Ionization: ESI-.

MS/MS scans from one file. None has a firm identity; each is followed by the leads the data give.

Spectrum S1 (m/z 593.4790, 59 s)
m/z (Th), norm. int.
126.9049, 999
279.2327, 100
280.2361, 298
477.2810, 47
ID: Ion formula probably C36H65O6-. A better scan would help confirm this. Some main peaks are unassigned, so the spectrum may be mixed.

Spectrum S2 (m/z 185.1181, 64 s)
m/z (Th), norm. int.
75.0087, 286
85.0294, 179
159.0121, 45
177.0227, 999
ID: Likely formula C10H18O3 ([M-H]-, ion C10H17O3-). Some main peaks are unassigned, so the spectrum may be mixed.

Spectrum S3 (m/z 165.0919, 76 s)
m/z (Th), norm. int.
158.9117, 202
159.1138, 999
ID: Ion formula probably C10H13O2-. Some main peaks are unassigned, so the spectrum may be mixed.

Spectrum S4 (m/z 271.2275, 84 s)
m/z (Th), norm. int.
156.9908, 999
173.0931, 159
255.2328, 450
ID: Ion formula C16H31O3-; adduct and structure open. Some main peaks are unassigned, so the spectrum may be mixed.

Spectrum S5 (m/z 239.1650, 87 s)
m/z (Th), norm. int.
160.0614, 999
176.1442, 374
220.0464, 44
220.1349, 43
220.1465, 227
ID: Ion formula probably C14H23O3-. Some main peaks are unassigned, so the spectrum may be mixed.

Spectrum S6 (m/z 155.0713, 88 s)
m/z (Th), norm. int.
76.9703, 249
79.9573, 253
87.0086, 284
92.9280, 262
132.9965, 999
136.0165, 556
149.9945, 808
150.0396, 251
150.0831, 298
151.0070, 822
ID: Ion formula probably C8H11O3-. Some main peaks are unassigned, so the spectrum may be mixed.

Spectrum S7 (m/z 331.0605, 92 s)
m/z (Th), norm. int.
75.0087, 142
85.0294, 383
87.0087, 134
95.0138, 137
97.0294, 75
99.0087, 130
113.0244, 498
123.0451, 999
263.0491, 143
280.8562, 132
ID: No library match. Tentative formulas, best first: C20H11O5-, score 0.48; C12H15N2O7S-, score 0.39; C13H16O8P-, score 0.12. By mass alone: 113.0244 C5H5O3-, 99.0087 C4H3O3-, 95.0138 C5H3O2-, 87.0087 C3H3O3-, 85.0294 C4H5O2-, 75.0087 C2H3O3-. Often a marker: 113.0244 (hexuronic acid or hexose fragment); isomers are possible.

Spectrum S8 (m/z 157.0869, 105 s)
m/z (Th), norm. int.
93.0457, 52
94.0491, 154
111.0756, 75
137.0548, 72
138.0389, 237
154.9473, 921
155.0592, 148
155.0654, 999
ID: Ion formula C8H13O3-; adduct and structure open. Some main peaks are unassigned, so the spectrum may be mixed.

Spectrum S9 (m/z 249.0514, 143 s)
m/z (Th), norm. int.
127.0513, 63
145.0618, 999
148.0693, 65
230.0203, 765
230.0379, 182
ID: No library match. Formula: undetermined. By mass alone: 127.0513 C5H7N2O2-.

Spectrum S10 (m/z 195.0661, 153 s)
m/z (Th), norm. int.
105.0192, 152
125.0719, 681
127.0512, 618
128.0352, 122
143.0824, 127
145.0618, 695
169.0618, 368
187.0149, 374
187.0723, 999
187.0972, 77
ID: Ion formula probably C10H11O4-. Some main peaks are unassigned, so the spectrum may be mixed.

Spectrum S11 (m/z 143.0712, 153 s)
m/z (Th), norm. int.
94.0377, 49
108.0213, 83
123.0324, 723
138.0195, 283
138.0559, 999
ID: Ion formula probably C7H11O3-. Some main peaks are unassigned, so the spectrum may be mixed.

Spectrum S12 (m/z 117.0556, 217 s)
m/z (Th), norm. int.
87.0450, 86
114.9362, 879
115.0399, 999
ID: Likely formula C5H10O3 ([M-H]-, ion C5H9O3-).

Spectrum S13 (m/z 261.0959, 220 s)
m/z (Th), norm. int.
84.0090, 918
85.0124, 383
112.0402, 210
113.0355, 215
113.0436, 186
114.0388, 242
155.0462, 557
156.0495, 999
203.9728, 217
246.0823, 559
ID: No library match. Formula: undetermined. By mass alone: 155.0462 C6H7N2O3-, 113.0355 C4H5N2O2-, 112.0402 C5H6NO2-, 84.0090 C3H2NO2-.

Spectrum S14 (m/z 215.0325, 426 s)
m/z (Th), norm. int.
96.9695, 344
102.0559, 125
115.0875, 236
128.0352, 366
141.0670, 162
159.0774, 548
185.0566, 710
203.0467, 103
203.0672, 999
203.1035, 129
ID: Ion formula C5H12O7P-; adduct and structure open. Some main peaks are unassigned, so the spectrum may be mixed.

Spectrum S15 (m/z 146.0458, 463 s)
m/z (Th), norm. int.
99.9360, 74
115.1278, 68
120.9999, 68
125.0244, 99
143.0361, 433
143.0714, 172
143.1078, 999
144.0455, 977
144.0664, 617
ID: Ion formula C5H8NO4-; adduct and structure open. Some main peaks are unassigned, so the spectrum may be mixed.

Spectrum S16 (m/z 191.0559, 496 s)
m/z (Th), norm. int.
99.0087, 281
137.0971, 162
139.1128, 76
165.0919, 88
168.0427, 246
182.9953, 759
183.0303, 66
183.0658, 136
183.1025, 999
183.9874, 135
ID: Ion formula probably C7H11O6-. Some main peaks are unassigned, so the spectrum may be mixed.

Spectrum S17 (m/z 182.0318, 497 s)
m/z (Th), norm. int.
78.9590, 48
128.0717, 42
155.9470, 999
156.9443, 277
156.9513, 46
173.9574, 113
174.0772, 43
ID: Reads as inorganic or metal-containing ion.

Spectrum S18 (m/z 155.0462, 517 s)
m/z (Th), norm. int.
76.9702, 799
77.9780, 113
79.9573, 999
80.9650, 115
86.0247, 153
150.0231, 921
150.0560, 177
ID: Ion formula probably C6H7N2O3-. Some main peaks are unassigned, so the spectrum may be mixed.

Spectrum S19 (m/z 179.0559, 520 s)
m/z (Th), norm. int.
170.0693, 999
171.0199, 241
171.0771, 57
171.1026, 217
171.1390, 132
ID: Ion formula probably C6H11O6-. Some main peaks are unassigned, so the spectrum may be mixed.

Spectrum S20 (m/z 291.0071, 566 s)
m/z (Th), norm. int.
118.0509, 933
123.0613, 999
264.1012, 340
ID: Ion formula probably C7H14Cl2N2O4P-. Some main peaks are unassigned, so the spectrum may be mixed.

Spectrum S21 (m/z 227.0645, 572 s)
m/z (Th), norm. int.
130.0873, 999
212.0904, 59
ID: Ion formula probably C13H11N2S-. Some main peaks are unassigned, so the spectrum may be mixed.

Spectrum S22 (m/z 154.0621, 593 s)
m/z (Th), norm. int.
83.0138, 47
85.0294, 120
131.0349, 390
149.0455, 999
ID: Ion formula probably C6H8N3O2-. Some main peaks are unassigned, so the spectrum may be mixed.

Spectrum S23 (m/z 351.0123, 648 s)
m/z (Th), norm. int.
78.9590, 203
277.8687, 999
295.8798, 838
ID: Reads as inorganic or metal-containing ion.
